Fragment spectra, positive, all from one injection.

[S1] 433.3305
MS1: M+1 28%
strong (>30%): 57.0709 [C4H9+] 71.0862 [C5H11+] 85.1017 [C6H13+] 149.0231 [C8H5O3+]
medium (5-30%): 67.0098 86.0969 97.0191 173.9219 176.0670 206.0705 301.1411 302.1448 314.7499 319.1524 320.1551 388.0872
weak (<5%): 68.9255
-> C27H45O4+; most likely C27H44O4 as [M+H]+. No structure assigned. Likely class: Benzene and substituted derivatives. A better scan would help confirm this. It comes off at 2.4 min. Energy setting: 30.
Possible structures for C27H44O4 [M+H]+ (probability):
CC(C)CCCCCCCOC(=O)c1ccccc1C(=O)OCCCCCCC(C)C (12%)
2-O-decyl 1-O-nonyl benzene-1,2-dicarboxylate, CCCCCCCCCCOC(=O)c1ccccc1C(=O)OCCCCCCCCC (8%)
other (80%)

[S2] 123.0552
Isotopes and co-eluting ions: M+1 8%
strong (>30%): 123.0556 [C6H7N2O+ (precursor)]
medium (5-30%): 80.0502 [C5H6N+ (HNCO lost)]
weak (<5%): 69.9755 78.0349 [C5H4N+ (CH3NO lost)] 95.0501 96.0450 [C5H6NO+ (HCN lost)] 106.0290 [C6H4NO+ (NH3 lost)]
-> Likely Nicotinamide, NC(=O)c1cccnc1 (C6H6N2O, [M+H]+). Likely class: Pyridines and derivatives. It comes off at 2.4 min. Energy setting: 30.
Possible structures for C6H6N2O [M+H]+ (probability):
Nicotinamide, NC(=O)c1cccnc1 (87%)
other (13%)

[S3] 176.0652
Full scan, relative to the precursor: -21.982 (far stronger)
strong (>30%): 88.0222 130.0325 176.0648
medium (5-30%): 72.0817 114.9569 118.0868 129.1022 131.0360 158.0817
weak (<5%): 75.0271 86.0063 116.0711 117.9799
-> No confident match or formula. It comes off at 2.4 min. Energy setting: 30.

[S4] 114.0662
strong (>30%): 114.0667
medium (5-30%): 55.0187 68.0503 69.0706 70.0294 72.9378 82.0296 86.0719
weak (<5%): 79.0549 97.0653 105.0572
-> Ion formula probably C4H8N3O+. It comes off at 2.3 min. Energy setting: 30.

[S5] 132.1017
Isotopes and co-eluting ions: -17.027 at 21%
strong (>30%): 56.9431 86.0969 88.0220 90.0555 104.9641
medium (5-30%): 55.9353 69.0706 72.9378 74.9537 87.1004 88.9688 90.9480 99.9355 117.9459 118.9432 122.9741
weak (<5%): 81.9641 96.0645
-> Ion formula C6H14NO2+; adduct and structure open. Some main peaks are unassigned, so the spectrum may be mixed. It comes off at 2.3 min. Energy setting: 30.

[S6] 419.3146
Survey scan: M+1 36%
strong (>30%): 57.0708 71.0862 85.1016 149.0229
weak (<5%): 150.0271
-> Fragments with one fitting formula: 85.1016 C6H13+, 71.0862 C5H11+. It comes off at 2.4 min. Energy setting: 30.

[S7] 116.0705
strong (>30%): 70.0657 [C4H8N+ (CH2O2 lost)] 88.0762 [C4H10NO+ (CO lost)] 116.0710 [C5H10NO2+ (precursor)]
medium (5-30%): 56.0502 [C3H6N+ (C2H4O2 lost)] 71.0499 [C4H7O+ (CH3NO lost)] 72.0452 [C3H6NO+ (C2H4O lost)] 84.0454 [C4H6NO+ (CH4O lost)] 84.9603
weak (<5%): 69.0706
-> C5H10NO2+; most likely C5H9NO2 as [M+H]+. No structure assigned. It comes off at 2.4 min. Energy setting: 30.

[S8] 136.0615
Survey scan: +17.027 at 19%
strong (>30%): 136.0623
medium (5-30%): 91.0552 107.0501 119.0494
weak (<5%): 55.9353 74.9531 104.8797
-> Ion formula C5H6N5+; adduct and structure open. It comes off at 2.3 min. Energy setting: 30.

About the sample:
Sample origin: Homo sapiens
Instrument: Agilent 6545 QTOF
Preparation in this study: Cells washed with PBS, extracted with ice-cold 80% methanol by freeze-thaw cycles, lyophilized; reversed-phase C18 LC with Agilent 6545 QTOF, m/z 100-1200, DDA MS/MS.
Extract: 80% methanol
Strain: MDA-MB-231
Material: breast cancer cells
Genotype: KDM2B knockdown (shKDM2B)
This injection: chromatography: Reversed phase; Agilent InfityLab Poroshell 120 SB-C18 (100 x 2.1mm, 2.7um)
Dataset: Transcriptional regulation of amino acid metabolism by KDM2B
